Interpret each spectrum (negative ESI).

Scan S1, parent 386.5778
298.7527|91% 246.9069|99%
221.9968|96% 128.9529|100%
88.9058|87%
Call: Likely inorganic or metal-containing ion. Confidence 0.65. RT 0.3 min. Energy setting: 35.

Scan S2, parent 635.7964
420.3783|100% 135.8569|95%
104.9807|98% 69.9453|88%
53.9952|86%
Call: Likely inorganic or metal-containing ion. Confidence 0.65. RT 0.3 min. Energy setting: 35.

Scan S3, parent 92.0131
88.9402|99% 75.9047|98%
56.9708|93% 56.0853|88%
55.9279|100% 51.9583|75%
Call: Likely inorganic or metal-containing ion. Confidence 0.65. RT 0.4 min. Energy setting: 35.

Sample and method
Listed for the study as a whole: Human (Intestinal bacteria), Mouse (Intestinal bacteria), Bacteroides (B.fragilis and B.thetaiotaomicron)
Mass spectrometer: Thermo Q-Exactive HF
Sample: treatment: 13C-labelled inulin tracer; method: HILIC-HRMS; time: 24 h; material: microbial cells
Study: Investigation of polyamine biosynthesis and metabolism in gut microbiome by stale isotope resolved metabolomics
